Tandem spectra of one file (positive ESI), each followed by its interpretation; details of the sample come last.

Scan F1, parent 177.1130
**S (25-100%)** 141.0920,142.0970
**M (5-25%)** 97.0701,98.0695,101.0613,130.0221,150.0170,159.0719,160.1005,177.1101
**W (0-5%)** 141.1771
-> The ion is C8H17O4+. This scan alone may not settle the call. Elutes at 1.0 min.

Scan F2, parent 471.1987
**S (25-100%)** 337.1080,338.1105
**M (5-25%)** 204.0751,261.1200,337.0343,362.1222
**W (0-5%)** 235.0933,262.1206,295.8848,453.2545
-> Likely formula C24H32O8 ([M+Na]+, ion C24H32NaO8+). This scan alone may not settle the call. (p = 0.76). Elutes at 1.0 min.
Peaks: 337.1080: C18H18NaO5+; 235.0933: C11H16NaO4+

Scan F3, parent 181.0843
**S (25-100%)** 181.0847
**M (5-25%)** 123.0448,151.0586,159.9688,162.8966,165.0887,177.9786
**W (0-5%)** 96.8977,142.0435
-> Tentative composition C10H13O3+. This scan alone may not settle the call. Elutes at 1.1 min.

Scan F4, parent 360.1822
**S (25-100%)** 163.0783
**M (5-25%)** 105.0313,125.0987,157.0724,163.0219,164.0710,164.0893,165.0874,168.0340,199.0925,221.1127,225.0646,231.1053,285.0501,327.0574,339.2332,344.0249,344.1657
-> Tentative composition C20H26NO5+. This scan alone may not settle the call. Much of the strong signal is not assigned to this ion. Elutes at 1.1 min.

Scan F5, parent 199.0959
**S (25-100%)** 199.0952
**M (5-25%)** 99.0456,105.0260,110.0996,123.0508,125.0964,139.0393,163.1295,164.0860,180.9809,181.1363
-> Tentative composition C10H15O4+. This scan alone may not settle the call. Elutes at 1.1 min.

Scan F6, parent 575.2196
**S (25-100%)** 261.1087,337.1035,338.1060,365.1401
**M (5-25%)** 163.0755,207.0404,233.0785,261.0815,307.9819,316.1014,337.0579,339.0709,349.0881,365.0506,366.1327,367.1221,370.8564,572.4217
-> Likely formula C31H36O9 ([M+Na]+, ion C31H36NaO9+). (p = 0.74). Elutes at 1.1 min.
Peaks: 337.0579: C15H13O9+; 261.1087: C13H18NaO4+; 207.0404: C12H8NaO2+; 163.0755: C10H11O2+

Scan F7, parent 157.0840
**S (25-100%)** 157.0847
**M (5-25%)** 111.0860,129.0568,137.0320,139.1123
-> Tentative composition C8H13O3+. This scan alone may not settle the call. Elutes at 1.2 min.

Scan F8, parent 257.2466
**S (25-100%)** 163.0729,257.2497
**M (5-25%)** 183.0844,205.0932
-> Tentative composition C16H33O2+. Elutes at 1.2 min.

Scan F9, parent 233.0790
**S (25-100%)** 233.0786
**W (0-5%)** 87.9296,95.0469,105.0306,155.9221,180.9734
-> The ion is C11H14NaO4+. This ion alone may not settle the call. Elutes at 1.4 min.

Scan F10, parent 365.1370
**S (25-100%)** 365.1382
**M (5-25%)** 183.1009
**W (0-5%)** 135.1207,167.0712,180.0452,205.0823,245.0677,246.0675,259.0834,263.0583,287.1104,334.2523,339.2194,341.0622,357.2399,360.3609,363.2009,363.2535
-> Tentative composition C20H22NaO5+. This scan alone may not settle the call. Elutes at 1.4 min.

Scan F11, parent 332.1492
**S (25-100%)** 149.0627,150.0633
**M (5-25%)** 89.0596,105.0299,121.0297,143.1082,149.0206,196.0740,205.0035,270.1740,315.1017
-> Tentative composition C18H22NO5+. This scan alone may not settle the call. Much of the strong signal is not assigned to this ion. Elutes at 1.4 min.

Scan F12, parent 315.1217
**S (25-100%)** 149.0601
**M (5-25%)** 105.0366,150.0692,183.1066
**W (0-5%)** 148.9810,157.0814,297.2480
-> Tentatively Diethylene glycol dibenzoate, O=C(OCCOCCOC(=O)c1ccccc1)c1ccccc1 (C18H18O5, [M+H]+). This scan alone may not settle the call. (p = 0.63). Elutes at 1.4 min.
Chance of each structure for C18H18O5 [M+H]+: Diethylene glycol dibenzoate, O=C(OCCOCCOC(=O)c1ccccc1)c1ccccc1, p=63%; other, p=37%
Peaks: 149.0601: C9H9O2+

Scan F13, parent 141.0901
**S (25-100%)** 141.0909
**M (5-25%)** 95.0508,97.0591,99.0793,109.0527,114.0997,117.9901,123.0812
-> Tentative composition C8H13O2+. Elutes at 1.6 min.

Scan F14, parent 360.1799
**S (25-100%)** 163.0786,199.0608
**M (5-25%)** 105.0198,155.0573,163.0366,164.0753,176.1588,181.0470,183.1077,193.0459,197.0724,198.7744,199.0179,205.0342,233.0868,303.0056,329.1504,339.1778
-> Tentative composition C20H26NO5+. This scan alone may not settle the call. Much of the strong signal is not assigned to this ion. Elutes at 1.6 min.

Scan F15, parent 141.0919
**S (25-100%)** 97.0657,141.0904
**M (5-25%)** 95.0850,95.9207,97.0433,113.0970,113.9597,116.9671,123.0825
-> The ion is C8H13O2+. This scan alone may not settle the call. (p = 0.95). Elutes at 1.6 min.
Peaks: 141.0904: C8H13O2+ precursor; 113.0970: C7H13O+ (loss of CO); 97.0657: C6H9O+ (loss of C2H4O); 95.0850: C7H11+ (loss of CH2O2)

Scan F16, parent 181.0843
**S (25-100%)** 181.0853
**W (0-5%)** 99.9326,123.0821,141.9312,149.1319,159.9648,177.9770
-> Tentative composition C10H13O3+. This scan alone may not settle the call. Elutes at 1.7 min.

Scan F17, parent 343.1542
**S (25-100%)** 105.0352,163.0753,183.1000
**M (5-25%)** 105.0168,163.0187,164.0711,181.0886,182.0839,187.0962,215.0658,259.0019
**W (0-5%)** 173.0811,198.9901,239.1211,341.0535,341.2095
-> Tentatively Di(propylene glycol) dibenzoate, CC(COCC(C)OC(=O)c1ccccc1)OC(=O)c1ccccc1 (C20H22O5, [M+H]+). Likely class: Benzene and substituted derivatives. (p = 0.55). Elutes at 1.7 min.
Chance of each structure for C20H22O5 [M+H]+: Di(propylene glycol) dibenzoate, CC(COCC(C)OC(=O)c1ccccc1)OC(=O)c1ccccc1, p=55%; 2-(2-benzoyloxypropoxy)propyl benzoate, CC(COC(=O)c1ccccc1)OCC(C)OC(=O)c1ccccc1, p=20%; 3-(3-benzoyloxypropoxy)propyl benzoate, O=C(OCCCOCCCOC(=O)c1ccccc1)c1ccccc1, p=6%; 2-(1-benzoyloxypropan-2-yloxy)propyl benzoate, CC(COC(=O)c1ccccc1)OC(C)COC(=O)c1ccccc1, p=6%; other, p=13%
Peaks: 187.0962: C9H15O4+; 183.1000: C10H15O3+; 173.0811: C8H13O4+; 163.0753: C10H11O2+; 105.0352: C7H5O+; 105.0168: C3H5O4+

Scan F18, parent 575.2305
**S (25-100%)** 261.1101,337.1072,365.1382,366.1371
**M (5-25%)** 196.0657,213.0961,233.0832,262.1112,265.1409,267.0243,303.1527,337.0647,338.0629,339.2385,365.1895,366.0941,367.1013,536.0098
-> Tentative composition C31H36NaO9+. This scan alone may not settle the call. (p = 0.63). Elutes at 1.7 min.
Peaks: 337.0647: C17H14NaO6+; 267.0243: C13H8NaO5+; 233.0832: C13H13O4+; 213.0961: C7H17O7+

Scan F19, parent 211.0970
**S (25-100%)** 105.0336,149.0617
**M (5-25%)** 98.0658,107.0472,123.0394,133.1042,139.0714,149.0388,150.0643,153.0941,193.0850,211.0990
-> The ion is C11H15O4+. This scan alone may not settle the call. Much of the strong signal is not assigned to this ion. Elutes at 1.8 min.

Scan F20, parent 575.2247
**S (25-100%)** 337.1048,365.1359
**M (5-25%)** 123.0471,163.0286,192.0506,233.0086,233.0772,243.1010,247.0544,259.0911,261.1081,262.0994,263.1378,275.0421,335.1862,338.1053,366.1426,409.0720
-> Likely formula C31H36O9 ([M+Na]+, ion C31H36NaO9+). This scan alone may not settle the call. (p = 0.73). Elutes at 1.8 min.
Peaks: 275.0421: C10H11O9+; 261.1081: C13H18NaO4+; 233.0772: C11H14NaO4+

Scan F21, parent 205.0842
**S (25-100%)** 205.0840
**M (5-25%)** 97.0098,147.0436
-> Tentative composition C12H13O3+. This scan alone may not settle the call. (p = 0.79). Elutes at 1.9 min.
Chance of each structure for C12H12O3 [M+H]+: 1-phenylhexane-1,3,5-trione, CC(=O)CC(=O)CC(=O)c1ccccc1, p=27%; other, p=73%
Peaks: 205.0840: C12H13O3+ precursor; 147.0436: C9H7O2+ (loss of C3H6O)

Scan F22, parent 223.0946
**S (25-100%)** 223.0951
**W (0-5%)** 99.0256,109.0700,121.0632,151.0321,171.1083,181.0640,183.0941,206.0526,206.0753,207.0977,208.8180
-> Tentative composition C10H16NaO4+. This scan alone may not settle the call. Elutes at 1.9 min.

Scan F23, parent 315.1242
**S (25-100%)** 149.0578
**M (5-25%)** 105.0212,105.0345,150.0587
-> The ion is C18H19O5+. This scan alone may not settle the call. Much of the strong signal is not assigned to this ion. Elutes at 1.9 min.

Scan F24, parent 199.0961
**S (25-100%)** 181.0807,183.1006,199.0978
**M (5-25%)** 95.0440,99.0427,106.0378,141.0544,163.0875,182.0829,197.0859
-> Tentative composition C10H15O4+. This scan alone may not settle the call. Much of the strong signal is not assigned to this ion. Elutes at 2.0 min.

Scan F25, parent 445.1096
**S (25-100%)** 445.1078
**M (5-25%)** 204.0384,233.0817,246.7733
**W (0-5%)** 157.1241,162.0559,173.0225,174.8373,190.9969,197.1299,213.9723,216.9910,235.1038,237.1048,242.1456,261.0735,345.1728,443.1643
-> Tentatively Oc1ccc(C2Oc3cc(OC4OCC(O)C(O)C4O)cc(O)c3CC2O)cc1O or a related isomer (C20H22O10, [M+Na]+). This ion alone may not settle the call. (p = 0.54). Elutes at 2.0 min.
Peaks: 445.1078: C20H22NaO10+ precursor; 233.0817: C13H13O4+; 157.1241: C9H17O2+

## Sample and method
Sample origin: Homo sapiens
Mass spectrometer: maXis
Material: skin swab
Clinical group: deceased
Method: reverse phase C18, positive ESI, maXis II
Treatment: decomposition of donor body outdoors
Extract: 80% methanol
Data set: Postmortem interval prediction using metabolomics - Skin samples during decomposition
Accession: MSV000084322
